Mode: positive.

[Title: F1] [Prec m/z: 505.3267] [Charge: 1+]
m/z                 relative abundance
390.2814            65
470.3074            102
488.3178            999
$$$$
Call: Composition C28H45N2O6+; not identified further. This scan alone may not settle the call. Much of the strong signal is not assigned to this ion. tR 6.2 min.

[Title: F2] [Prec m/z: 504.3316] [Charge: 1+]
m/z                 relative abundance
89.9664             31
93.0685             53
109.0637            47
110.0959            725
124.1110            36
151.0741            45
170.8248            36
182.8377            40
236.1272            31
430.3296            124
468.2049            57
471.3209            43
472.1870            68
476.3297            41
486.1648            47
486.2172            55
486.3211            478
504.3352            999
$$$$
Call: Neutral losses: C2H2O3 to 430.3296. By mass alone: 110.0959 C7H12N+. Formula: undetermined. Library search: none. tR 6.2 min.

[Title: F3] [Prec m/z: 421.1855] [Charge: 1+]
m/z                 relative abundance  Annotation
283.1312            61                  C18H19O3+ (C4H10O5 lost)
297.1464            59                  C19H21O3+ (C3H8O5 lost)
315.1206            47                  C18H19O5+ (C4H10O3 lost)
315.1579            62                  C19H23O4+ (C3H6O4 lost)
325.1408            61                  C20H21O4+ (C2H8O4 lost)
329.1381            63
343.1154            48                  C19H19O6+ (C3H10O2 lost)
343.1527            110                 C20H23O5+ (C2H6O3 lost)
357.1672            66                  C21H25O5+ (CH2O2 + H2O lost)
359.1817            51
361.1653            63
371.1472            59                  C21H23O6+ (CH6O2 lost)
375.1801            57
377.1536            76
377.1921            57
385.1615            64                  C22H25O6+ (2 H2O lost)
389.1126            59
389.1651            72
389.1990            63
403.1215            47
403.1709            156
421.1834            999                 C22H29O8+ precursor
$$$$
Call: Ion C22H29O8+, likely [M+H]+ of C22H28O8; structure open. Likely class: Prenol lipids. tR 6.2 min.

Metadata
Source given for the study: environmental samples
Instrument: LTQ Orbitrap Elite
Preparation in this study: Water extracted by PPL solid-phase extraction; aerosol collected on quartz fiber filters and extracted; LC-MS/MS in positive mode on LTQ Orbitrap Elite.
Sample metadata: extract: PPL solid-phase extraction; material: seawater or river water; setting: surf zone; latitude and longitude as deposited: 32.63 N, 117.14 W; method: LC-MS/MS positive mode, LTQ Orbitrap Elite
Title: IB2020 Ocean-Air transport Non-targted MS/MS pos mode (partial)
